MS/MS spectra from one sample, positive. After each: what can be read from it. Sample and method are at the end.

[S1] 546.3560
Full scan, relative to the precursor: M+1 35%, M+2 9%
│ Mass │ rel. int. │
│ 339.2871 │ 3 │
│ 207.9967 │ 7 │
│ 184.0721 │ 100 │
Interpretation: Likely formula C28H52NO7P ([M+H]+, ion C28H53NO7P+). Likely class: Glycerophospholipids. Retention 2.7 min. CE 27.
Peak formulas, by exact mass: m/z 184.0721 C5H15NO4P+

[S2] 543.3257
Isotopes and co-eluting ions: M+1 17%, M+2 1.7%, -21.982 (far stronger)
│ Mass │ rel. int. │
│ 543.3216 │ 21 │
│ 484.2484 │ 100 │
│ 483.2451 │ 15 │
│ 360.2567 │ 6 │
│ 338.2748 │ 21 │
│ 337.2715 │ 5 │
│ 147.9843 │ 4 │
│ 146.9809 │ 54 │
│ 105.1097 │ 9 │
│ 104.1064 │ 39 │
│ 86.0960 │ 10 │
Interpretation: Composition C26H50NNaO7P+; not identified further. What was isolated is the M+1 isotope of that ion. Retention 2.7 min. CE 27.

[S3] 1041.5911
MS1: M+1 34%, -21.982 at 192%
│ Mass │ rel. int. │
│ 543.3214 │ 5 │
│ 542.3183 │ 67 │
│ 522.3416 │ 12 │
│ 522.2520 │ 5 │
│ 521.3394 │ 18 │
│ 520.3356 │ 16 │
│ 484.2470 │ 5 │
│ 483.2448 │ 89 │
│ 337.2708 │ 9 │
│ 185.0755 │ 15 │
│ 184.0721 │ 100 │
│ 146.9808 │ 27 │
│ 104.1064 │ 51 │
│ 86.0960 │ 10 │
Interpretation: Fragments with one fitting formula: 104.1064 C5H14NO+, 86.0960 C5H12N+. Formula: undetermined. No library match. Retention 2.7 min. CE 27.

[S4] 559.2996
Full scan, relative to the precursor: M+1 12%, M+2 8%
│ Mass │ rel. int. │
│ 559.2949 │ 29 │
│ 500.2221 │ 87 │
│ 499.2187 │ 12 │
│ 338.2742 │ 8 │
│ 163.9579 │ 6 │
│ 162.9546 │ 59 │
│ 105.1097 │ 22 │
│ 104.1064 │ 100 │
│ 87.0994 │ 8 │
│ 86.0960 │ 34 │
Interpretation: Likely the lipid LPC 18:2 (C26H50NO7P, [M+K]+). What was isolated is the M+1 isotope of that ion. Retention 2.7 min. CE 27.

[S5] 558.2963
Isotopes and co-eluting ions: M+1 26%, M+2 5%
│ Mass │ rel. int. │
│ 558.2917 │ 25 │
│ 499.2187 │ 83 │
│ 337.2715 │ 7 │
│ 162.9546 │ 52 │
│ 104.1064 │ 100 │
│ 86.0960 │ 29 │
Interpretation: Likely the lipid LPC 18:2 (C26H50NO7P, [M+K]+). Retention 2.7 min. CE 27.
Peak formulas, by exact mass: m/z 86.0960 C5H12N+ | m/z 104.1064 C5H14NO+ | m/z 162.9546 C2H5KO4P+ | m/z 337.2715 C21H37O3+ | m/z 499.2187 C23H41KO7P+ (loss of C3H9N) | m/z 558.2917 C26H50KNO7P+ precursor

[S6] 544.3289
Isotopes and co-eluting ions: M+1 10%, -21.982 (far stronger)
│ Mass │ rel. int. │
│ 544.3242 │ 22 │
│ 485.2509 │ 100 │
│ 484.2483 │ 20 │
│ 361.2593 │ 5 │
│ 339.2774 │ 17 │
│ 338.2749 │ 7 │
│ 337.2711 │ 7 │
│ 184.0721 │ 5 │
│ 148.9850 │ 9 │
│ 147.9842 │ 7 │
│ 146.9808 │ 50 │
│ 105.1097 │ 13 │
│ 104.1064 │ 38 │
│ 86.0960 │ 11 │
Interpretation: Best ion formula, uncertain: C26H50NNaO7P+. What was isolated is the M+2 isotope of that ion. Retention 2.7 min. CE 27.

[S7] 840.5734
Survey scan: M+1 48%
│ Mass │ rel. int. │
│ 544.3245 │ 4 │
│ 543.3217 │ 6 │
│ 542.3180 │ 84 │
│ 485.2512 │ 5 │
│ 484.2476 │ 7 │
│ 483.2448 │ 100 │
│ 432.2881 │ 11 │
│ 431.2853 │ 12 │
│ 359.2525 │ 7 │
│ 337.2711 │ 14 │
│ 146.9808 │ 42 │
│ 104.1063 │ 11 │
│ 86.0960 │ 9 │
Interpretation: Fragments with one fitting formula: 104.1063 C5H14NO+, 86.0960 C5H12N+. Formula: undetermined. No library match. Retention 2.7 min. CE 27.

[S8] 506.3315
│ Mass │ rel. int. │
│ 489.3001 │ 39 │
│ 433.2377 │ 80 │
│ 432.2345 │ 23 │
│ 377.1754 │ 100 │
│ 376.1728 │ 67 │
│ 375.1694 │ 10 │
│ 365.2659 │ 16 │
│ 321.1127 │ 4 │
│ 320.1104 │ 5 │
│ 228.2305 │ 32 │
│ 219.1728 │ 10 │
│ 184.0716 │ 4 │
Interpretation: Best ion formula, uncertain: C29H47NO4P+. What was isolated is the M+2 isotope of that ion. Retention 2.7 min. CE 27.

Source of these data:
Source: Helicoverpa armigera
Acquired on: Thermo Fusion Tribrid Orbitrap
This injection: time: late response (48 h); medium: artificial diet; method: positive mode; treatment: artificial diet with rCanPI-7 protease inhibitor; material: whole larvae; sample source: Late
Dataset: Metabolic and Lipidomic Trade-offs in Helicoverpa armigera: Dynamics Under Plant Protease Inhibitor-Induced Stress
